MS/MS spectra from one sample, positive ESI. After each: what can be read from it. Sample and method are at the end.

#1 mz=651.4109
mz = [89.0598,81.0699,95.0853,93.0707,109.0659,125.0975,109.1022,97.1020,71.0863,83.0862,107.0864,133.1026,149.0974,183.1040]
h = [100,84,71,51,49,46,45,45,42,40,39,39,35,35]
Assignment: Tentative composition C36H59O10+. tR 339 s.
Fragment ions: m/z 71.0863 C5H11+; m/z 81.0699 C6H9+; m/z 83.0862 C6H11+; m/z 93.0707 C7H9+; m/z 95.0853 C7H11+; m/z 97.1020 C7H13+; m/z 107.0864 C8H11+; m/z 109.0659 C7H9O+; m/z 109.1022 C8H13+

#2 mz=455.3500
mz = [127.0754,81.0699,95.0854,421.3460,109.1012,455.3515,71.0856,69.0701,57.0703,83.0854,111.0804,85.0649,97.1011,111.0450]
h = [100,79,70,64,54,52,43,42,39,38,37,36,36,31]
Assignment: Tentative composition C30H47O3+. A better scan would help confirm this. tR 340 s.
Fragment ions: m/z 57.0703 C4H9+; m/z 69.0701 C5H9+; m/z 71.0856 C5H11+; m/z 81.0699 C6H9+; m/z 83.0854 C6H11+; m/z 85.0649 C5H9O+; m/z 95.0854 C7H11+; m/z 97.1011 C7H13+; m/z 109.1012 C8H13+; m/z 111.0450 C6H7O2+; m/z 111.0804 C7H11O+; m/z 127.0754 C7H11O2+; m/z 455.3515 C30H47O3+ precursor
Possible structures for C30H46O3 [M+H]+ (probability): Moronic acid, CC1(C)C=C2C3CCC4C5(C)CCC(=O)C(C)(C)C5CCC4(C)C3(C)CCC2(C(=O)O)CC1, p=0.10; something else, p=0.90

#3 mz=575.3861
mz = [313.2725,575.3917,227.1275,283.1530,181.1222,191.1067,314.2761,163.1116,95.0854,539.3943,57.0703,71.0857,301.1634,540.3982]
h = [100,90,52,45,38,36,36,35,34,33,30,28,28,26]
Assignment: Low-mass fragments fit 95.0854 C7H11+, 71.0857 C5H11+, 57.0703 C4H9+. Formula: undetermined. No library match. tR 340 s.

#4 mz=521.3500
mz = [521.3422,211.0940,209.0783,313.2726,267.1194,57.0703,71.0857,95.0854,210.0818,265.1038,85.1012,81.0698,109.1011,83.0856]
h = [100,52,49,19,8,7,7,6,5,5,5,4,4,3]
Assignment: Low-mass fragments fit 109.1011 C8H13+, 95.0854 C7H11+, 85.1012 C6H13+, 83.0856 C6H11+, 81.0698 C6H9+, 71.0857 C5H11+, 57.0703 C4H9+. Formula: undetermined. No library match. tR 341 s.

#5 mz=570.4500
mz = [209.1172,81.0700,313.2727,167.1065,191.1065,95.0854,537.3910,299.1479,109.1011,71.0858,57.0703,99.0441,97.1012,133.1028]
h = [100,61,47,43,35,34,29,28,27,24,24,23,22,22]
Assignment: Low-mass fragments fit 109.1011 C8H13+, 97.1012 C7H13+, 95.0854 C7H11+, 81.0700 C6H9+, 71.0858 C5H11+, 57.0703 C4H9+. Ranked ion formulas (unconfirmed): C36H60NO4+ (86% of fragment height). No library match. tR 341 s.

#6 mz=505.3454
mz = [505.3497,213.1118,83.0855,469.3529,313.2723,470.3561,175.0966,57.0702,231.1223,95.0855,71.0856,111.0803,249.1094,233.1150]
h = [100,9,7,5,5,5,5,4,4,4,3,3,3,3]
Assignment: Tentative composition C28H50NaO6+. A better scan would help confirm this. tR 341 s.
Fragment ions: m/z 57.0702 C4H9+; m/z 71.0856 C5H11+; m/z 83.0855 C6H11+; m/z 95.0855 C7H11+; m/z 111.0803 C7H11O+; m/z 175.0966 C8H15O4+; m/z 213.1118 C11H17O4+; m/z 231.1223 C11H19O5+; m/z 233.1150 C12H18NaO3+; m/z 249.1094 C12H18NaO4+; m/z 313.2723 C19H37O3+ (loss of C9H13NaO3); m/z 505.3497 C28H50NaO6+ precursor

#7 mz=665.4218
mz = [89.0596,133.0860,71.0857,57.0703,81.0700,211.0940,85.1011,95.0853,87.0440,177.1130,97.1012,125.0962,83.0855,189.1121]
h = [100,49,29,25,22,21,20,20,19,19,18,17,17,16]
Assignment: Tentative composition C35H62NaO10+. tR 341 s.
Fragment ions: m/z 57.0703 C4H9+; m/z 71.0857 C5H11+; m/z 81.0700 C6H9+; m/z 83.0855 C6H11+; m/z 85.1011 C6H13+; m/z 87.0440 C4H7O2+; m/z 95.0853 C7H11+; m/z 97.1012 C7H13+; m/z 189.1121 C9H17O4+; m/z 211.0940 C9H16NaO4+

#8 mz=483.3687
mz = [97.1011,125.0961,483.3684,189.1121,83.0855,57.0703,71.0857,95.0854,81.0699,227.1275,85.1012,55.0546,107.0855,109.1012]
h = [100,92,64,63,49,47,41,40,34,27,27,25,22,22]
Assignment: Tentative composition C28H51O6+. Possibly formed in the source. tR 341 s.
Fragment ions: m/z 55.0546 C4H7+; m/z 57.0703 C4H9+; m/z 71.0857 C5H11+; m/z 81.0699 C6H9+; m/z 83.0855 C6H11+; m/z 85.1012 C6H13+; m/z 95.0854 C7H11+; m/z 97.1011 C7H13+; m/z 107.0855 C8H11+; m/z 109.1012 C8H13+; m/z 189.1121 C9H17O4+; m/z 227.1275 C12H19O4+; m/z 483.3684 C28H51O6+ precursor

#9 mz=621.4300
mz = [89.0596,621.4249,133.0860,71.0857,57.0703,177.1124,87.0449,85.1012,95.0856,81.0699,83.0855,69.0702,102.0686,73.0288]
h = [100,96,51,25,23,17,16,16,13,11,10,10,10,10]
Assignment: Low-mass fragments fit 95.0856 C7H11+, 89.0596 C4H9O2+, 87.0449 C4H7O2+, 85.1012 C6H13+, 83.0855 C6H11+, 81.0699 C6H9+, 73.0288 C3H5O2+, 71.0857 C5H11+, 69.0702 C5H9+, 57.0703 C4H9+. Often a marker: 89.0596 (polyethylene glycol unit); isomers are possible. Formula: undetermined. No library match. tR 342 s.

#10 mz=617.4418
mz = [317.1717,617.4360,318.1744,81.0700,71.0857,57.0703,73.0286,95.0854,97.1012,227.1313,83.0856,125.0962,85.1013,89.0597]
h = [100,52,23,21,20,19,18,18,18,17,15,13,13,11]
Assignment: Low-mass fragments fit 97.1012 C7H13+, 95.0854 C7H11+, 89.0597 C4H9O2+, 85.1013 C6H13+, 83.0856 C6H11+, 81.0700 C6H9+, 73.0286 C3H5O2+, 71.0857 C5H11+, 57.0703 C4H9+. Formula: undetermined. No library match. tR 342 s.

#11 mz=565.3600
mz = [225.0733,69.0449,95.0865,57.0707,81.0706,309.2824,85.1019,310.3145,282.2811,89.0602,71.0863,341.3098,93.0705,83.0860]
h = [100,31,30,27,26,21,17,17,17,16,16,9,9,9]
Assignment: Low-mass fragments fit 95.0865 C7H11+, 93.0705 C7H9+, 89.0602 C4H9O2+, 85.1019 C6H13+, 83.0860 C6H11+, 81.0706 C6H9+, 71.0863 C5H11+, 69.0449 C3H5N2+, 57.0707 C4H9+. Often a marker: 89.0602 (polyethylene glycol unit); isomers are possible. Formula: undetermined. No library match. tR 342 s.

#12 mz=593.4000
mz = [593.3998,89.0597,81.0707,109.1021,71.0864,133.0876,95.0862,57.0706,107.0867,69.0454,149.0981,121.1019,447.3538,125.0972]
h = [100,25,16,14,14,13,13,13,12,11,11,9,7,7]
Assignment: Low-mass fragments fit 121.1019 C9H13+, 109.1021 C8H13+, 107.0867 C8H11+, 95.0862 C7H11+, 89.0597 C4H9O2+, 81.0707 C6H9+, 71.0864 C5H11+, 69.0454 C3H5N2+, 57.0706 C4H9+. Often a marker: 89.0597 (polyethylene glycol unit); isomers are possible. Formula: undetermined. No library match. tR 342 s.

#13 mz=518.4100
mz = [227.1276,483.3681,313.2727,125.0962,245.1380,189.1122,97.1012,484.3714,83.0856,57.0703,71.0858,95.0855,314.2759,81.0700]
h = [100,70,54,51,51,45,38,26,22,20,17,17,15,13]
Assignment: Tentative composition C28H56NO7+. tR 343 s.
Fragment ions: m/z 57.0703 C4H9+; m/z 71.0858 C5H11+; m/z 81.0700 C6H9+; m/z 83.0856 C6H11+; m/z 95.0855 C7H11+; m/z 97.1012 C7H13+; m/z 189.1122 C9H17O4+; m/z 227.1276 C12H19O4+; m/z 245.1380 C12H21O5+; m/z 313.2727 C19H37O3+; m/z 483.3681 C28H51O6+ (loss of H2O + NH3)

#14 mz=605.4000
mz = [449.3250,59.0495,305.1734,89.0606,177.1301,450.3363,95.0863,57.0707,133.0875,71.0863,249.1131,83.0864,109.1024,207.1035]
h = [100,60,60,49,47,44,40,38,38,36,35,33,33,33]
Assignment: Low-mass fragments fit 109.1024 C8H13+, 95.0863 C7H11+, 89.0606 C4H9O2+, 83.0864 C6H11+, 71.0863 C5H11+, 59.0495 C3H7O+, 57.0707 C4H9+. Often a marker: 89.0606 (polyethylene glycol unit); isomers are possible. Formula: undetermined. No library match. tR 344 s.

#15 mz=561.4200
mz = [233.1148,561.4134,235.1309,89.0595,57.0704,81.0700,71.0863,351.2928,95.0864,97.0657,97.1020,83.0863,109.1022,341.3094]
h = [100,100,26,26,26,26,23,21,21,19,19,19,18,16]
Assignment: Low-mass fragments fit 109.1022 C8H13+, 97.1020 C7H13+, 97.0657 C6H9O+, 95.0864 C7H11+, 89.0595 C4H9O2+, 83.0863 C6H11+, 81.0700 C6H9+, 71.0863 C5H11+, 57.0704 C4H9+. Often a marker: 89.0595 (polyethylene glycol unit); isomers are possible. Formula: undetermined. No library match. tR 344 s.

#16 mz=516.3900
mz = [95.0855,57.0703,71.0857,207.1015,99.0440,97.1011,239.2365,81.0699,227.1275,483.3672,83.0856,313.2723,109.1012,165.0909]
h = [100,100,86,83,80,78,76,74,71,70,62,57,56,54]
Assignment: Tentative composition C28H54NO7+. tR 344 s.
Fragment ions: m/z 57.0703 C4H9+; m/z 71.0857 C5H11+; m/z 81.0699 C6H9+; m/z 83.0856 C6H11+; m/z 95.0855 C7H11+; m/z 97.1011 C7H13+; m/z 99.0440 C5H7O2+; m/z 109.1012 C8H13+; m/z 165.0909 C10H13O2+; m/z 207.1015 C12H15O3+; m/z 227.1275 C12H19O4+; m/z 239.2365 C16H31O+; m/z 313.2723 C19H37O3+

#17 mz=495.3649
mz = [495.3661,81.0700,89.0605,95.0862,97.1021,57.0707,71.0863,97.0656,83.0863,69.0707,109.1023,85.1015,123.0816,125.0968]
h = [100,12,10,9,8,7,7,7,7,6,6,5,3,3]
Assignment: Low-mass fragments fit 109.1023 C8H13+, 97.1021 C7H13+, 97.0656 C6H9O+, 95.0862 C7H11+, 89.0605 C4H9O2+, 85.1015 C6H13+, 83.0863 C6H11+, 81.0700 C6H9+, 71.0863 C5H11+, 69.0707 C5H9+, 57.0707 C4H9+. Often a marker: 89.0605 (polyethylene glycol unit); isomers are possible. Ranked ion formulas (unconfirmed): C29H51O6+ (93% of fragment height). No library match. tR 344 s.

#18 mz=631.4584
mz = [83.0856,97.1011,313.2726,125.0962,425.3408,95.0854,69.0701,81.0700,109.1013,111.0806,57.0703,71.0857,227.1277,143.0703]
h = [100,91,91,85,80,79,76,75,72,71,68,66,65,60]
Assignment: Low-mass fragments fit 109.1013 C8H13+, 97.1011 C7H13+, 95.0854 C7H11+, 83.0856 C6H11+, 81.0700 C6H9+, 71.0857 C5H11+, 69.0701 C5H9+, 57.0703 C4H9+. Ranked ion formulas (unconfirmed): C38H63O7+ (96% of fragment height). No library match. tR 345 s.

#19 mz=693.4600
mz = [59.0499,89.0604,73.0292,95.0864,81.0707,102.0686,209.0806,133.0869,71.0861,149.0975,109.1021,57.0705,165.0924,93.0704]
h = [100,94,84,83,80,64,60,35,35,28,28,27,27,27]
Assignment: Tentative composition C37H66NaO10+. A better scan would help confirm this. tR 345 s.
Fragment ions: m/z 57.0705 C4H9+; m/z 59.0499 C3H7O+; m/z 71.0861 C5H11+; m/z 73.0292 C3H5O2+; m/z 81.0707 C6H9+; m/z 93.0704 C7H9+; m/z 95.0864 C7H11+; m/z 109.1021 C8H13+; m/z 209.0806 C11H13O4+

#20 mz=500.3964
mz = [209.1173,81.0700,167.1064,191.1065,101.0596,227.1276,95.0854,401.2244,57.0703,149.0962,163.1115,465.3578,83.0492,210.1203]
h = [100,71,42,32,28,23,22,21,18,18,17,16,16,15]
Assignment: C28H54NO6+; most likely C28H50O6 as [M+NH4]+. No structure assigned. A better scan would help confirm this. tR 345 s.
Fragment ions: m/z 57.0703 C4H9+; m/z 81.0700 C6H9+; m/z 83.0492 C5H7O+; m/z 95.0854 C7H11+; m/z 101.0596 C5H9O2+; m/z 149.0962 C10H13O+; m/z 163.1115 C11H15O+; m/z 167.1064 C10H15O2+; m/z 191.1065 C12H15O2+; m/z 209.1173 C12H17O3+; m/z 227.1276 C12H19O4+; m/z 465.3578 C28H49O5+ (loss of H2O + NH3)

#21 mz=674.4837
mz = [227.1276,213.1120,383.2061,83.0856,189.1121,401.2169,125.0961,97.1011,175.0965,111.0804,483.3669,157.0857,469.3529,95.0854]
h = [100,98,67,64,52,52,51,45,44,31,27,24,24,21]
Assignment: Tentative composition C36H68NO10+. tR 345 s.
Fragment ions: m/z 83.0856 C6H11+; m/z 95.0854 C7H11+; m/z 97.1011 C7H13+; m/z 111.0804 C7H11O+; m/z 157.0857 C8H13O3+; m/z 175.0965 C8H15O4+; m/z 189.1121 C9H17O4+; m/z 213.1120 C11H17O4+; m/z 227.1276 C12H19O4+; m/z 401.2169 C20H33O8+; m/z 469.3529 C27H49O6+; m/z 483.3669 C28H51O6+ (loss of C8H17NO4)

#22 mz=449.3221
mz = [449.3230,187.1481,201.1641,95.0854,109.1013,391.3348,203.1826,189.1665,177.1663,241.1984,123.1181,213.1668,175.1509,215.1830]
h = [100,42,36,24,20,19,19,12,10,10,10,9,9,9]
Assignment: C25H46NaO5+; most likely C25H46O5 as [M+Na]+. No structure assigned. This ion alone may not settle the call. tR 346 s.
Fragment ions: m/z 95.0854 C7H11+; m/z 109.1013 C8H13+; m/z 123.1181 C9H15+; m/z 187.1481 C14H19+; m/z 201.1641 C15H21+; m/z 449.3230 C25H46NaO5+ precursor

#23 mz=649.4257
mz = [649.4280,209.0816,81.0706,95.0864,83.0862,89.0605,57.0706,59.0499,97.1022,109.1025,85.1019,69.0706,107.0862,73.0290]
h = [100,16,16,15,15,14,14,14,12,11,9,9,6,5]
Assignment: Low-mass fragments fit 109.1025 C8H13+, 107.0862 C8H11+, 97.1022 C7H13+, 95.0864 C7H11+, 89.0605 C4H9O2+, 85.1019 C6H13+, 83.0862 C6H11+, 81.0706 C6H9+, 73.0290 C3H5O2+, 69.0706 C5H9+, 59.0499 C3H7O+, 57.0706 C4H9+. Often a marker: 89.0605 (polyethylene glycol unit); isomers are possible. Formula: undetermined. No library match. tR 346 s.

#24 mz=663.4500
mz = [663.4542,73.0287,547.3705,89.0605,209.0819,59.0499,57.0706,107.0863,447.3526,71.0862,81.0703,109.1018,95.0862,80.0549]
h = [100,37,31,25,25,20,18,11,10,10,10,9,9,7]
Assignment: Low-mass fragments fit 109.1018 C8H13+, 107.0863 C8H11+, 95.0862 C7H11+, 89.0605 C4H9O2+, 81.0703 C6H9+, 73.0287 C3H5O2+, 71.0862 C5H11+, 59.0499 C3H7O+, 57.0706 C4H9+. Often a marker: 89.0605 (polyethylene glycol unit); isomers are possible. Formula: undetermined. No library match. tR 346 s.

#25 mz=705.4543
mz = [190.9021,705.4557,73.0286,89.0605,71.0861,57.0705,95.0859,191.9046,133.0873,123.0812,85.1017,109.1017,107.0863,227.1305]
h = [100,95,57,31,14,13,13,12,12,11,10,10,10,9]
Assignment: Tentative composition C38H66NaO10+. This ion alone may not settle the call. tR 347 s.
Fragment ions: m/z 57.0705 C4H9+; m/z 71.0861 C5H11+; m/z 73.0286 C3H5O2+; m/z 85.1017 C6H13+; m/z 95.0859 C7H11+; m/z 107.0863 C8H11+; m/z 109.1017 C8H13+; m/z 705.4557 C38H66NaO10+ precursor

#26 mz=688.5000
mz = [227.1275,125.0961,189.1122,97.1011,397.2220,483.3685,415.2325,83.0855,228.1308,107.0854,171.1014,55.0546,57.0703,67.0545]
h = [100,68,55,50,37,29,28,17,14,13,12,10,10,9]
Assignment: Tentative composition C37H70NO10+. tR 347 s.
Fragment ions: m/z 55.0546 C4H7+; m/z 57.0703 C4H9+; m/z 67.0545 C5H7+; m/z 83.0855 C6H11+; m/z 97.1011 C7H13+; m/z 107.0854 C8H11+; m/z 171.1014 C9H15O3+; m/z 189.1122 C9H17O4+; m/z 227.1275 C12H19O4+; m/z 415.2325 C21H35O8+; m/z 483.3685 C28H51O6+

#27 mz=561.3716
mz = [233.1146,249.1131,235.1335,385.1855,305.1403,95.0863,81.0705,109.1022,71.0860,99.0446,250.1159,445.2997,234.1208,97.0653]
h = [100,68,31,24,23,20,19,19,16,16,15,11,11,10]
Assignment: Tentative composition C31H54NaO7+. This ion alone may not settle the call. tR 347 s.
Fragment ions: m/z 71.0860 C5H11+; m/z 81.0705 C6H9+; m/z 95.0863 C7H11+; m/z 97.0653 C6H9O+; m/z 99.0446 C5H7O2+; m/z 109.1022 C8H13+; m/z 233.1146 C12H18NaO3+; m/z 235.1335 C14H19O3+; m/z 249.1131 C14H17O4+; m/z 305.1403 C17H21O5+

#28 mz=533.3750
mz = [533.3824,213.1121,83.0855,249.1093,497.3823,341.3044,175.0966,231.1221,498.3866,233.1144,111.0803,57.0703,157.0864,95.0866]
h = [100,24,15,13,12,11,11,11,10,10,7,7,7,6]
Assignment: Low-mass fragments fit 95.0866 C7H11+, 83.0855 C6H11+, 57.0703 C4H9+. Formula: undetermined. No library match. tR 347 s.

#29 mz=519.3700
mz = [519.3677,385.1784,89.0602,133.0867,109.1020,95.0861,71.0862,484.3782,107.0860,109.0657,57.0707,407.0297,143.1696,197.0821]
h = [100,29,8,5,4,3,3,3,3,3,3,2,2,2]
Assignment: Low-mass fragments fit 109.1020 C8H13+, 109.0657 C7H9O+, 107.0860 C8H11+, 95.0861 C7H11+, 89.0602 C4H9O2+, 71.0862 C5H11+, 57.0707 C4H9+. Often a marker: 89.0602 (polyethylene glycol unit); isomers are possible. Formula: undetermined. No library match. tR 347 s.

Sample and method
Source: Homo sapiens
Instrument: Q Exactive
Preparation in this study: C18 reversed-phase UHPLC on a Thermo Q Exactive, positive polarity LC-MS/MS acquisition.
Method: C18 RP-UHPLC, positive mode, Q Exactive
Material: feces
Data set: ONR HumanStudy
MassIVE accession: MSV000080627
